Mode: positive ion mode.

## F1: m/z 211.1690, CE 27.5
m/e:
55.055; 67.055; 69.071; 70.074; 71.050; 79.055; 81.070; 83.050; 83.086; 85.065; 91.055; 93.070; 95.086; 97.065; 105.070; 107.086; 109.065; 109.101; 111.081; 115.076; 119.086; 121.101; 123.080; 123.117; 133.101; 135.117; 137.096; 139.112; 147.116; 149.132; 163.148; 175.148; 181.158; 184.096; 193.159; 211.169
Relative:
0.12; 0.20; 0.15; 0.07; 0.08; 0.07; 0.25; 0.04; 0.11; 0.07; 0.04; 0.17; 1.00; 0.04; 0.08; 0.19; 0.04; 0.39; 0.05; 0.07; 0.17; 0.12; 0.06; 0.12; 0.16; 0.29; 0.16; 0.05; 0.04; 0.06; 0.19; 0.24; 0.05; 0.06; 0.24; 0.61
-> Losses from the precursor: H2O to 193.159, 2 H2O to 175.148. Likely the lipid FA 13:1;O (C13H24O3, [M+H-H2O]+).

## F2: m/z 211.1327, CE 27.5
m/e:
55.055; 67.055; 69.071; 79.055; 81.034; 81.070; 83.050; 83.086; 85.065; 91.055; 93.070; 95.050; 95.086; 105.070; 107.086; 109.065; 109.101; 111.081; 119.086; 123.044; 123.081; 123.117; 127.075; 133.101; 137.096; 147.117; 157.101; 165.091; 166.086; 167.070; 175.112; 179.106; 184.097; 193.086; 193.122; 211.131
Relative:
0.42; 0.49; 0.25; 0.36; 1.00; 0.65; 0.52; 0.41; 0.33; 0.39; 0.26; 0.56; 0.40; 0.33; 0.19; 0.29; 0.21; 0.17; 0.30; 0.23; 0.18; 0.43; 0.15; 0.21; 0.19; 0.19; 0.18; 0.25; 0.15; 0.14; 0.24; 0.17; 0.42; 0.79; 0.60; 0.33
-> Losses from the precursor: H2O to 193.122, 2 H2O to 175.112, C2H6O to 165.091, CH2O2 + H2O to 147.117. Likely formula C12H18O3 ([M+H]+, ion C12H19O3+).

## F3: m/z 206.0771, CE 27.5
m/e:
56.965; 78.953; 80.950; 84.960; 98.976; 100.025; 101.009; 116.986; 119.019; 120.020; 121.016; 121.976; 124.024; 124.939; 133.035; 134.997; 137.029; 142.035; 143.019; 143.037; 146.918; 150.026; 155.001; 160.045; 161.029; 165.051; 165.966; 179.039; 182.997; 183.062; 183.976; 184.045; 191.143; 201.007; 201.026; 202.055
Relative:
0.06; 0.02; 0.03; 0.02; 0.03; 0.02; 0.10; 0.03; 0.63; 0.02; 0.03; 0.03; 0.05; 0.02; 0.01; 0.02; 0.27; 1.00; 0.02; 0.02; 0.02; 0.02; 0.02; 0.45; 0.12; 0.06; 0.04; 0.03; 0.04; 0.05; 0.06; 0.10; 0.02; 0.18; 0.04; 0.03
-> Reads as magnesium adduct ion (MgC8H12N3O2+).

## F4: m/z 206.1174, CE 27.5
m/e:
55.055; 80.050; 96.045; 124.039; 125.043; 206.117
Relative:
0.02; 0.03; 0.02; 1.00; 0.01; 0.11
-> Likely formula C12H15NO2 ([M+H]+, ion C12H16NO2+).
Candidates for C12H15NO2 [M+H]+, with the chance of each: 0.22 cyclohexyl pyridine-4-carboxylate, O=C(OC1CCCCC1)c1ccncc1; 0.09 cyclohexyl pyridine-3-carboxylate, O=C(OC1CCCCC1)c1cccnc1; 0.69 other

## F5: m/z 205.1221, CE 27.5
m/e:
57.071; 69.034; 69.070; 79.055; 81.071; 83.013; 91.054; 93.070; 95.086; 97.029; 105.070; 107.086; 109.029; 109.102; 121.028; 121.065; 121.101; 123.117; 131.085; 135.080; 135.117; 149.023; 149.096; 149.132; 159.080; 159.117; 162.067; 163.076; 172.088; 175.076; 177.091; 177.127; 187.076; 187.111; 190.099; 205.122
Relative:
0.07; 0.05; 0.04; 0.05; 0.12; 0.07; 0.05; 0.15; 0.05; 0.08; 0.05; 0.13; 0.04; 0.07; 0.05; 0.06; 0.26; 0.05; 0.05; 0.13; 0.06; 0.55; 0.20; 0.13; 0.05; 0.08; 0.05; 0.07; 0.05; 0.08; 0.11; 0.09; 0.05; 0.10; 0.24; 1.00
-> Losses from the precursor: H2O to 187.111, CO to 177.127, C2H4 to 177.091, CH2O2 to 159.117. Ion formula C13H17O2+; adduct and structure open.

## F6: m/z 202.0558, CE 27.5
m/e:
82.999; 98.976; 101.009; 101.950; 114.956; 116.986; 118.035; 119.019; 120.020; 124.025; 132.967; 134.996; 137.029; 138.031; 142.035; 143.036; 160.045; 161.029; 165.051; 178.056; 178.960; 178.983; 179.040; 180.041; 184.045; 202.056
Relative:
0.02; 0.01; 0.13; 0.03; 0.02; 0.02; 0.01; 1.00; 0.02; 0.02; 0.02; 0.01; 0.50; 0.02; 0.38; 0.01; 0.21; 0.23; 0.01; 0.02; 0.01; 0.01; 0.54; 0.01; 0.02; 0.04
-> Losses from the precursor: C2H2O to 160.045, C2H4O2 to 142.035.

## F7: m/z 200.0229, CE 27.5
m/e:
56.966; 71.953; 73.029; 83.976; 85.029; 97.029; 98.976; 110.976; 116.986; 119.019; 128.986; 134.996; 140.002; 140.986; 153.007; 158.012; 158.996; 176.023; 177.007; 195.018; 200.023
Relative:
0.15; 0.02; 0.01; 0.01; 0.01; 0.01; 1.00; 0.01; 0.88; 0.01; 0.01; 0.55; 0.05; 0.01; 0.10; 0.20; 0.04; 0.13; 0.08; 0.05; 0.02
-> Reads as inorganic or metal-containing ion.

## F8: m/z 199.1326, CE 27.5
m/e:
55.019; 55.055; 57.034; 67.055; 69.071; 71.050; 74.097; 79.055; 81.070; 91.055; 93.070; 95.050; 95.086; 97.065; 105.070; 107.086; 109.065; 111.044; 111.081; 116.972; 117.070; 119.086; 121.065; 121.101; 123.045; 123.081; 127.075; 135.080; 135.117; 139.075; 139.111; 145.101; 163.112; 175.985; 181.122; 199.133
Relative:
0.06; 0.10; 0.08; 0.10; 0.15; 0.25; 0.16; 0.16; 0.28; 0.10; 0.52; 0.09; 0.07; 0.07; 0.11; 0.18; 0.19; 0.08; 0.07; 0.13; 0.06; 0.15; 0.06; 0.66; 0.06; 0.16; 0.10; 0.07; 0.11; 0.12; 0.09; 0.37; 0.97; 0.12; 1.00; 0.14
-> Losses from the precursor: H2O to 181.122, 2 H2O to 163.112, 3 H2O to 145.101, CH2O2 + H2O to 135.117. Likely formula C11H18O3 ([M+H]+, ion C11H19O3+).

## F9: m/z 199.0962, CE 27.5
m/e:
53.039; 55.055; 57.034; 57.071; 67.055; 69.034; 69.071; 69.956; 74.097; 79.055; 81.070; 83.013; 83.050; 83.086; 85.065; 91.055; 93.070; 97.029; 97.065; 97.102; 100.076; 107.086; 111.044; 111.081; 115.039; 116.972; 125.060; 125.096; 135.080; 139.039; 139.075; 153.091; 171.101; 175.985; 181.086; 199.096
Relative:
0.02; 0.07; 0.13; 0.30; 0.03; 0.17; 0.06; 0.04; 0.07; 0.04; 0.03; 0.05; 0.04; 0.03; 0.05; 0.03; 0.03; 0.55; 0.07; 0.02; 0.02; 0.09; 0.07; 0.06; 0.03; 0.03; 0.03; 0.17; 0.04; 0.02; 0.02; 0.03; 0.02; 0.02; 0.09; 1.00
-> Losses from the precursor: H2O to 181.086, C2H2O3 to 125.096. Likely formula C10H14O4 ([M+H]+, ion C10H15O4+).

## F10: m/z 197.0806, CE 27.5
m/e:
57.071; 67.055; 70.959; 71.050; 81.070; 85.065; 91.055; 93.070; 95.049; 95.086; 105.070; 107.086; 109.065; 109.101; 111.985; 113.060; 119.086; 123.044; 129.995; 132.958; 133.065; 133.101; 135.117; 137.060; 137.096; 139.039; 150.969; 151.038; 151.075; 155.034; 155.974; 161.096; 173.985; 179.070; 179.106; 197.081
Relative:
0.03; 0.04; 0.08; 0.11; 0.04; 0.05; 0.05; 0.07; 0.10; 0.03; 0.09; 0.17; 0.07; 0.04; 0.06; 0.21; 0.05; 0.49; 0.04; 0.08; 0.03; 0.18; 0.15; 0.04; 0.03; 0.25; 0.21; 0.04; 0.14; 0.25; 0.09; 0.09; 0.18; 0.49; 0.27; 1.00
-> Losses from the precursor: H2O to 179.070, C3H6 to 155.034, CH2O2 to 151.075. Tentatively 1-(2,4,6-trihydroxyphenyl)butan-1-one, CCCC(=O)c1c(O)cc(O)cc1O or a related isomer (C10H12O4, [M+H]+).
Candidates for C10H12O4 [M+H]+, with the chance of each: 0.40 1-(2,4,6-trihydroxyphenyl)butan-1-one, CCCC(=O)c1c(O)cc(O)cc1O; 0.04 2',4',5'-Trihydroxybutyrophenone, CCCC(=O)c1cc(O)c(O)cc1O; 0.56 other

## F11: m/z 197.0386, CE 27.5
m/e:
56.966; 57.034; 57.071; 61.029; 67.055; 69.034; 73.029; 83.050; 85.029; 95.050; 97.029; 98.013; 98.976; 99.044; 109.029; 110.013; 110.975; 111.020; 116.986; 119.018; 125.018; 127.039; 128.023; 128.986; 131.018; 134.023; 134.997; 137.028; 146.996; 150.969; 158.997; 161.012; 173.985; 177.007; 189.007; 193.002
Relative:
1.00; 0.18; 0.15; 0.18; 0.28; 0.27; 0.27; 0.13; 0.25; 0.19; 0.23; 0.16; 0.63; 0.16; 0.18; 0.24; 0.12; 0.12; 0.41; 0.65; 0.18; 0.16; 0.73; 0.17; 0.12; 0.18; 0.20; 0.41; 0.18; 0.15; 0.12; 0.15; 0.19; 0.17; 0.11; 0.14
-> Fragments with one fitting formula: 109.029 C6H5O2+, 97.029 C5H5O2+, 95.050 C6H7O+, 85.029 C4H5O2+, 83.050 C5H7O+, 69.034 C4H5O+, 57.034 C3H5O+.

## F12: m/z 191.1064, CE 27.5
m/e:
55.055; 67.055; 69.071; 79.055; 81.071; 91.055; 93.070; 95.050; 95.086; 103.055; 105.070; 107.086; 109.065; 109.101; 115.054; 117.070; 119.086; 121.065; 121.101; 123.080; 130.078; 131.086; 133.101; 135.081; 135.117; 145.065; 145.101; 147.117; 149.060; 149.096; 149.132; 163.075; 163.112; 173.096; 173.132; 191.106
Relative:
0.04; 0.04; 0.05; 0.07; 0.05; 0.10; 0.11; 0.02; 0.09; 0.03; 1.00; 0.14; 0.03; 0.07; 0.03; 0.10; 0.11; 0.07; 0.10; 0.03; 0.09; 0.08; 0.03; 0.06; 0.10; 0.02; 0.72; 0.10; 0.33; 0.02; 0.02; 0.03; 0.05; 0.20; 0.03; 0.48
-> Losses from the precursor: H2O to 173.096, C3H6 to 149.060, CH2O2 to 145.101. Likely CCC=Cc1oc(O)c2c1CCC=C2 (C12H14O2, [M+H]+).
Candidates for C12H14O2 [M+H]+, with the chance of each: 0.72 CCC=Cc1oc(O)c2c1CCC=C2; 0.28 other

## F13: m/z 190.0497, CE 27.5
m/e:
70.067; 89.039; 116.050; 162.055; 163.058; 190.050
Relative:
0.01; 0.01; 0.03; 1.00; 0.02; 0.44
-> Losses from the precursor: CO to 162.055. [M+H]+ of C10H7NO3; best candidate, uncertain: Kynurenic acid, O=C(O)c1cc(=O)c2ccccc2[nH]1.
Candidates for C10H7NO3 [M+H]+, with the chance of each: 0.65 Kynurenic acid, O=C(O)c1cc(=O)c2ccccc2[nH]1; 0.05 8-hydroxy-2-quinolinecarboxylic acid, O=C(O)c1ccc2cccc(O)c2n1; 0.30 other

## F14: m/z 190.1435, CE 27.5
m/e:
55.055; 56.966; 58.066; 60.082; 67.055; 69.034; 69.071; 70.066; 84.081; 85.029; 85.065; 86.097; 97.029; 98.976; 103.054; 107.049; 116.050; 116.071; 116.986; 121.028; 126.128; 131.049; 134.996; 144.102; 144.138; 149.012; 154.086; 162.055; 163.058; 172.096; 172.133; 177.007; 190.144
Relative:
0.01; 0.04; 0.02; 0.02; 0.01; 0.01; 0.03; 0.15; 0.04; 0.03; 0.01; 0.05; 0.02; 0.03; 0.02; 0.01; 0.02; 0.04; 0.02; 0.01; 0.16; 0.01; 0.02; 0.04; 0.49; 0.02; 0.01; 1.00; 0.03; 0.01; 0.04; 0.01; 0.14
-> Losses from the precursor: CH2O2 to 144.138, CH2O2 + H2O to 126.128. Likely formula C9H19NO3 ([M+H]+, ion C9H20NO3+).

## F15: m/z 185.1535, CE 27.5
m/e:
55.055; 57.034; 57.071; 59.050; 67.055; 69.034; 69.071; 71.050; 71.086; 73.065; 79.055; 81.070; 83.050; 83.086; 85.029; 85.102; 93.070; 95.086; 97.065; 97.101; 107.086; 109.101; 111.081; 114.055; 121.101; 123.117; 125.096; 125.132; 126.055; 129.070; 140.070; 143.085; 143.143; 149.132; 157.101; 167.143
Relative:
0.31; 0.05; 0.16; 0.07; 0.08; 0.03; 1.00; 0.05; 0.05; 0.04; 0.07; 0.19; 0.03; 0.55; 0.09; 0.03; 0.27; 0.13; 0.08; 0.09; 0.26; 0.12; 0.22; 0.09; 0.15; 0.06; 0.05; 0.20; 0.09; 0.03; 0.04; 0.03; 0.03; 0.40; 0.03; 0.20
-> Losses from the precursor: H2O to 167.143, 2 H2O to 149.132, C2H4O2 to 125.132. Likely delta-Undecalactone, CCCCCCC1CCCC(=O)O1 or a close isomer (C11H20O2, [M+H]+).
Candidates, with the chance of each: 0.31 delta-Undecalactone, CCCCCCC1CCCC(=O)O1 as [M+H]+; 0.06 11-hydroxyundecanoic acid, O=C(O)CCCCCCCCCCO as [M+H-H2O]+; 0.04 CCCCCCC1(C)CCC(=O)O1 as [M+H]+; 0.59 other

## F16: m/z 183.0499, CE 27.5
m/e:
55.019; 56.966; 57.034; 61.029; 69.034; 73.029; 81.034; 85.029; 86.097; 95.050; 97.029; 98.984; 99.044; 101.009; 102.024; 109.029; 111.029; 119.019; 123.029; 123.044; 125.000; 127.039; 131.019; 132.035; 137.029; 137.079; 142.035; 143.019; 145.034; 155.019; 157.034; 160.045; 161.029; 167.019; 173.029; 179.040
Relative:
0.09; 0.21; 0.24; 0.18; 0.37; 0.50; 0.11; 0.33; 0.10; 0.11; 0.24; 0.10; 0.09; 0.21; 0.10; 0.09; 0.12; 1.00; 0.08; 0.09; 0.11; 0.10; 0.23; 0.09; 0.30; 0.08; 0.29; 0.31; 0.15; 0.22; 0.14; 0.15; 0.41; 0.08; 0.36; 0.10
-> Losses from the precursor: C2H4 to 155.019. Fragments with one fitting formula: 85.029 C4H5O2+, 81.034 C5H5O+, 73.029 C3H5O2+, 69.034 C4H5O+.

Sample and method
Species named by the depositors: Hypericum longistylum
Acquired on: Q Exactive
Study: Reference metabolome of Hypericum longistylum, several tissues, redundant spectra removed
